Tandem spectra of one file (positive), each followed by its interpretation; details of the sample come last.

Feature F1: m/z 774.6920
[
• 184.072 → 13 [C9H12O4+•]
• 187.147 → 1
• 299.263 → 4
• 317.286 → 10
• 349.343 → 1
• 363.290 → 4 [C23H39O3+]
• 365.301 → 1
• 365.317 → 1
• 391.309 → 4
• 391.324 → 12 [C28H41N+•]
• 395.338 → 1
• 423.379 → 23
• 451.402 → 2
• 451.420 → 3
• 505.419 → 5
• 505.444 → 2
• 519.432 → 4
• 522.520 → 2
• 543.425 → 2
• 599.490 → 2
• 633.574 → 2
• 739.662 → 80 [C49H87O4+ (H2O + NH3 lost)]
• 756.730 → 6
• 756.749 → 3
• 757.629 → 2
• 757.664 → 36
• 757.711 → 10
• 774.700 → 100 [precursor]
]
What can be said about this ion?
Best ion formula, uncertain: C49H92NO5+. It comes off at 570 s.

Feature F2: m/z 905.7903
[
• 59.062 → 2
• 341.021 → 1
• 355.069 → 2
• 429.085 → 2
• 575.508 → 1
• 576.503 → 1
• 579.462 → 1 [C35H63O6+]
• 580.467 → 2 [C35H64O6+•]
• 588.506 → 1
• 589.529 → 1 [C37H69N2O3+]
• 590.527 → 1 [C38H70O4+•]
• 603.532 → 3
• 604.533 → 7 [C38H70NO4+]
• 605.516 → 6 [C38H69O5+]
• 606.519 → 12
• 629.548 → 2
• 630.550 → 5
• 634.550 → 1
• 870.731 → 1
• 870.766 → 2
• 888.767 → 2 [C55H102NO7+ (NH3 lost)]
• 902.899 → 1
• 905.791 → 100 [precursor]
]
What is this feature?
Best ion formula, uncertain: C55H105N2O7+. This ion alone may not settle the call. Confidence 0.81. It comes off at 572 s.

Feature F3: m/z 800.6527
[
• 184.073 → 14 [C5H15NO4P+]
• 504.347 → 1
• 659.599 → 20 [C43H79O4+ (C3H12NO3P lost)]
• 782.672 → 1
• 800.652 → 100 [precursor]
]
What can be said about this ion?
Likely formula C46H90NO7P ([M+H]+, ion C46H91NO7P+). Confidence 0.81. It comes off at 482 s.

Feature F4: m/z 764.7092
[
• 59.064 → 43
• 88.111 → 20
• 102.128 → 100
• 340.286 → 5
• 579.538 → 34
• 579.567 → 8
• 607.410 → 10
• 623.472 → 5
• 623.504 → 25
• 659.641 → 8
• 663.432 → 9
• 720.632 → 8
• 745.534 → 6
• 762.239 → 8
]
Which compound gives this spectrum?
Low-mass fragments fit 102.128 C6H16N+, 88.111 C5H14N+. It comes off at 538 s.

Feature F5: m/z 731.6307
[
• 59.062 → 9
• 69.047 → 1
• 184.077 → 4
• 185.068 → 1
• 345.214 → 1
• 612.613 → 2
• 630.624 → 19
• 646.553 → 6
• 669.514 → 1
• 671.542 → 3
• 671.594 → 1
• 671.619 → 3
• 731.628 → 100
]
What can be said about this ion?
Best ion formula, uncertain: C45H83N2O5+. This ion alone may not settle the call. It comes off at 505 s.

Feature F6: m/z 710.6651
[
• 59.064 → 8
• 60.069 → 7
• 88.075 → 8 [C4H10NO+]
• 88.113 → 100 [C5H14N+]
• 89.115 → 5
• 264.272 → 13
• 265.285 → 3
• 280.256 → 6
• 293.293 → 3
• 383.311 → 5
• 411.319 → 3
• 411.332 → 14
• 413.286 → 3
• 413.326 → 3
• 604.577 → 6
• 604.606 → 8 [C40H78NO2+ (C4H10O3 lost)]
• 605.596 → 7
• 622.614 → 25 [C40H80NO3+ (C4H8O2 lost)]
• 623.637 → 4
• 644.517 → 8
• 644.581 → 8
• 662.519 → 6
• 665.450 → 9
• 665.485 → 4
• 675.607 → 6
• 692.535 → 24
• 692.655 → 7 [C44H86NO4+ (H2O lost)]
• 693.571 → 20
]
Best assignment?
A weak lead: Cer 44:1;O4, C44H87NO5, [M+H]+. Confidence 0.56. It comes off at 508 s.

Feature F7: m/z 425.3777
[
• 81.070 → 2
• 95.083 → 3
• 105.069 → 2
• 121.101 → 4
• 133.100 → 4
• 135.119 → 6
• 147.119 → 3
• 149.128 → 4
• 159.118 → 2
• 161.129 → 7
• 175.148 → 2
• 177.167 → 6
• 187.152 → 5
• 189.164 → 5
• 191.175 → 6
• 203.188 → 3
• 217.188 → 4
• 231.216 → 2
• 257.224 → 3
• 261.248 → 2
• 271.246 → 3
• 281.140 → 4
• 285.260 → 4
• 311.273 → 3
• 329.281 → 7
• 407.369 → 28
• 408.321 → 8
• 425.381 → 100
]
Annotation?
Low-mass fragments fit 121.101 C9H13+, 105.069 C8H9+, 81.070 C6H9+. It comes off at 534 s.

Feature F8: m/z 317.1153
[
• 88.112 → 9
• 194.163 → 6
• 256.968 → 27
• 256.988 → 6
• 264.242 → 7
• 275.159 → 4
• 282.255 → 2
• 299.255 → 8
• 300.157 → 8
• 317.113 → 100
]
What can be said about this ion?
Best ion formula, uncertain: C16H22KO4+. This ion alone may not settle the call. It comes off at 532 s.

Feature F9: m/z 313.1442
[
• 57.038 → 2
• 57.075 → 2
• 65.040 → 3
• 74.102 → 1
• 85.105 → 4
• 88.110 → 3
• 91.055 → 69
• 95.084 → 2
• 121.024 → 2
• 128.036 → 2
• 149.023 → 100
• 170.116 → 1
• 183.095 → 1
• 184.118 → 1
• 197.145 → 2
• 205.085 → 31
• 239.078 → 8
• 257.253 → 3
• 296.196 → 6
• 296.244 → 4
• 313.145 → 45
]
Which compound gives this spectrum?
Ranked ion formulas (unconfirmed): C19H21O4+, score 0.76. If right, neutral C19H20O4, [M+H]+. If C19H21O4+: main product ions: 205.085 C12H13O3+, 149.023 C8H5O3+, 91.055 C7H7+. It comes off at 555 s.

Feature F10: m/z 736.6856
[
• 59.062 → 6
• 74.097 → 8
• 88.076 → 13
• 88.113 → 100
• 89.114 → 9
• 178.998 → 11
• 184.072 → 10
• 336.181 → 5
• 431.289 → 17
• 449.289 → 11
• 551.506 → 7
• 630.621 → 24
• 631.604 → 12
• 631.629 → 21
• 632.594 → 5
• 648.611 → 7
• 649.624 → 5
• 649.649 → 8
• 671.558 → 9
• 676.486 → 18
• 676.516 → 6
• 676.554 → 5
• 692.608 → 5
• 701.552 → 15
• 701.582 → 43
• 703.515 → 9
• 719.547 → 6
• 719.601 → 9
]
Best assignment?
Low-mass fragments fit 88.113 C5H14N+, 88.076 C4H10NO+, 74.097 C4H12N+. It comes off at 512 s.

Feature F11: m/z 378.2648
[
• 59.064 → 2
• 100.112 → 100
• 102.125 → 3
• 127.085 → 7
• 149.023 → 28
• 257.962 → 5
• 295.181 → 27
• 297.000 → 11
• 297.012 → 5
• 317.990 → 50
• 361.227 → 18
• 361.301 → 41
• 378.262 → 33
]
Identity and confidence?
Best ion formula, uncertain: C22H36NO4+. It comes off at 524 s.

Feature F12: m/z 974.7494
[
• 264.268 → 9 [C18H34N+]
• 368.384 → 1
• 602.628 → 1
• 603.544 → 1
• 614.623 → 9 [C42H80NO+]
• 616.639 → 1
• 616.665 → 1
• 632.632 → 65 [C42H82NO2+]
• 650.641 → 12 [C42H84NO3+]
• 794.693 → 3
• 843.729 → 1
• 892.683 → 5 [C52H94NO10+ (C2H10O3 lost)]
• 914.637 → 2
• 914.667 → 2
• 953.670 → 1
• 956.731 → 75
• 956.834 → 1
• 957.751 → 1
• 957.799 → 3
• 974.749 → 100 [precursor]
]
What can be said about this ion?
The ion is C54H104NO13+. Confidence 1.00. It comes off at 490 s.

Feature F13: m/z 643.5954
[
• 339.291 → 5
• 340.293 → 11
• 341.297 → 17
• 342.306 → 17
• 343.313 → 12 [C23H39N2+]
• 344.316 → 7 [C20H42NO3+]
• 368.327 → 1
• 369.334 → 1
• 606.550 → 5
• 607.562 → 5
• 608.560 → 100 [C38H74NO4+ (H2O + NH3 lost)]
• 626.574 → 6 [C38H76NO5+ (NH3 lost)]
]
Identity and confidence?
Best ion formula, uncertain: C38H79N2O5+. Confidence 0.69. It comes off at 509 s.

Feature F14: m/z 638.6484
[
• 247.240 → 2
• 252.263 → 1
• 252.277 → 1
• 265.251 → 3
• 266.296 → 1
• 270.279 → 4 [C17H36NO+]
• 284.294 → 4 [C18H38NO+]
• 288.284 → 1
• 302.302 → 3
• 311.286 → 1
• 339.289 → 66 [C21H39O3+]
• 367.332 → 1
• 368.395 → 2
• 384.336 → 2
• 509.192 → 1
• 602.624 → 4
• 603.530 → 90
• 620.634 → 39 [C41H82NO2+ (H2O lost)]
• 621.298 → 2
• 621.336 → 3
• 621.548 → 8
• 621.618 → 1
• 638.642 → 100 [precursor]
]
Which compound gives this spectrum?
The ion is C41H84NO3+. Likely class: Sphingolipids. This scan alone may not settle the call. Confidence 0.94. It comes off at 535 s.

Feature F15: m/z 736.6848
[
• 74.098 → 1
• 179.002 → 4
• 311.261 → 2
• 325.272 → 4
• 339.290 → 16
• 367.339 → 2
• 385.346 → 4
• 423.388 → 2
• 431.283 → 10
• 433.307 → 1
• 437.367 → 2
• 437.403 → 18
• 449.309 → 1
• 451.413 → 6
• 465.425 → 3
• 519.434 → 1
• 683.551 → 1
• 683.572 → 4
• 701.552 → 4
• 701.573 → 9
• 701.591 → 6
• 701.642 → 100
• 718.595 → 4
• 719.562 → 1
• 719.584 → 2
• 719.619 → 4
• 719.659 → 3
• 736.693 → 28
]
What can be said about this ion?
Ranked ion formulas (unconfirmed): C46H90NO5+, score 0.31. It comes off at 570 s.

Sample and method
Organism: Homo sapiens
Study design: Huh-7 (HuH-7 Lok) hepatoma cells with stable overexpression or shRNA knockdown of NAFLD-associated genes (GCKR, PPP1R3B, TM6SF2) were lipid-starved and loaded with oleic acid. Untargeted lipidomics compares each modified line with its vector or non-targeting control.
Method: positive mode QTOF lipidomics
Strain: HuH-7 Lok
Material: cultured hepatoma cells
Medium: delipidated serum DMEM
Treatment: oleic acid 200 uM
Genotype: empty vector control
Time: 24 h
Dataset: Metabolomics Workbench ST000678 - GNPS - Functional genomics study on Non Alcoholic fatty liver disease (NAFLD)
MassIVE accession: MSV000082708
